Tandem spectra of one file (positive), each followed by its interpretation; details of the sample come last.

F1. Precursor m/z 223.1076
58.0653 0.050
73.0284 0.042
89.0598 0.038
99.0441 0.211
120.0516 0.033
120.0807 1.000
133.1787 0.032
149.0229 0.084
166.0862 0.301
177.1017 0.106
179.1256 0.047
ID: Likely Glycyl-phenylalanine, NCC(=O)NC(Cc1ccccc1)C(=O)O or a close isomer (C11H14N2O3, [M+H]+). Estimated probability 0.90. Eluted at 180 s.
Ranked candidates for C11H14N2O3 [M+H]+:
Glycyl-phenylalanine, NCC(=O)NC(Cc1ccccc1)C(=O)O 0.90
other 0.10
Annotated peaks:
177.1017: C10H13N2O+ loss of CH2O2
166.0862: C9H12NO2+ loss of C2H3NO
149.0229: C8H5O3+ loss of C3H10N2
120.0807: C8H10N+
99.0441: C5H7O2+
73.0284: C3H5O2+
58.0653: C3H8N+

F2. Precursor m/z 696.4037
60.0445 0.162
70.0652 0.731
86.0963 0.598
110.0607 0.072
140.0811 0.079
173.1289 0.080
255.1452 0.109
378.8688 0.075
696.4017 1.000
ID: Likely formula C31H53N9O9 ([M+H]+, ion C31H54N9O9+). This scan alone may not settle the call. Estimated probability 0.91. Eluted at 252 s.
Annotated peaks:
696.4017: C31H54N9O9+ (precursor)
255.1452: C11H19N4O3+
173.1289: C8H17N2O2+
140.0811: C6H10N3O+
110.0607: C6H8NO+
86.0963: C5H12N+
70.0652: C4H8N+
60.0445: C2H6NO+

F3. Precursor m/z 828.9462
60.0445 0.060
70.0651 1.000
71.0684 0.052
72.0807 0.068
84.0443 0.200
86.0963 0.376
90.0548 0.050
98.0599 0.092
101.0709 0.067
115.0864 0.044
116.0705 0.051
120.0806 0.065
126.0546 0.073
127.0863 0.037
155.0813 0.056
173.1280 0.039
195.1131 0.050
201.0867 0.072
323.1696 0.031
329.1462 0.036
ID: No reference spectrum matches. Formula: undetermined. By mass alone: 155.0813 C7H11N2O2+, 126.0546 C6H8NO2+, 120.0806 C8H10N+, 116.0705 C5H10NO2+, 101.0709 C4H9N2O+, 98.0599 C5H8NO+, 86.0963 C5H12N+, 84.0443 C4H6NO+, 72.0807 C4H10N+, 70.0651 C4H8N+, 60.0445 C2H6NO+. Possible markers: 86.0963 (leucine or isoleucine immonium), 84.0443 (glutamate or glutamine fragment), 70.0651 (proline immonium). Eluted at 292 s.

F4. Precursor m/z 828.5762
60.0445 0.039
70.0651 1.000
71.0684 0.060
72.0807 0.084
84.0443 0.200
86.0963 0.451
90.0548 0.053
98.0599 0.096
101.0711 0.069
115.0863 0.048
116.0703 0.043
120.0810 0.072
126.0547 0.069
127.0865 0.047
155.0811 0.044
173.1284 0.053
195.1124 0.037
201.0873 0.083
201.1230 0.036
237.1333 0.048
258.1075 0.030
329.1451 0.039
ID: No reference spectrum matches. Formula: undetermined. By mass alone: 173.1284 C8H17N2O2+, 126.0547 C6H8NO2+, 120.0810 C8H10N+, 101.0711 C4H9N2O+, 98.0599 C5H8NO+, 90.0548 C3H8NO2+, 86.0963 C5H12N+, 84.0443 C4H6NO+, 72.0807 C4H10N+, 70.0651 C4H8N+. Possible markers: 86.0963 (leucine or isoleucine immonium), 84.0443 (glutamate or glutamine fragment), 70.0651 (proline immonium). Eluted at 292 s.

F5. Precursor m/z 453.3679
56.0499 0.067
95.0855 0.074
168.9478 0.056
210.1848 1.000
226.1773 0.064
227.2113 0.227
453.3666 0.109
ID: Tentative composition C26H49N2O4+. Estimated probability 0.85. Eluted at 380 s.
Annotated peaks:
453.3666: C26H49N2O4+ (precursor)
227.2113: C13H27N2O+
210.1848: C13H24NO+
95.0855: C7H11+
56.0499: C3H6N+

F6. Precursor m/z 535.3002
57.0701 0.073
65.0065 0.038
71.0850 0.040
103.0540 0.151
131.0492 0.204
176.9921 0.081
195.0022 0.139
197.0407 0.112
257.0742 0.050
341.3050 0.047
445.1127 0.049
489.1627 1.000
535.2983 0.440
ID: The ion is C24H49NaO9P+. Another ion of the same compound would help confirm this. Eluted at 392 s.

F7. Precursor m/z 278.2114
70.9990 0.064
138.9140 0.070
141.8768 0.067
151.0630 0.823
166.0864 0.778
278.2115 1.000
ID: Tentatively 2-Ethylhexyl 4-(dimethylamino)benzoate, CCCCC(CC)COC(=O)c1ccc(N(C)C)cc1 (C17H27NO2, [M+H]+). Likely class: Benzene and substituted derivatives. Estimated probability 0.66. Eluted at 509 s.
Ranked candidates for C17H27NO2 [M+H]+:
2-Ethylhexyl 4-(dimethylamino)benzoate, CCCCC(CC)COC(=O)c1ccc(N(C)C)cc1 0.66
Terbucarb, CNC(=O)Oc1c(C(C)(C)C)cc(C)cc1C(C)(C)C 0.17
octyl 4-(dimethylamino)benzoate, CCCCCCCCOC(=O)c1ccc(N(C)C)cc1 0.04
other 0.13
Annotated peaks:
278.2115: C17H28NO2+ (precursor)
166.0864: C9H12NO2+
151.0630: C8H9NO2+•

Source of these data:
Source: Homo sapiens
Mass spectrometer: Q Exactive
Clinical group: cystic fibrosis
Title: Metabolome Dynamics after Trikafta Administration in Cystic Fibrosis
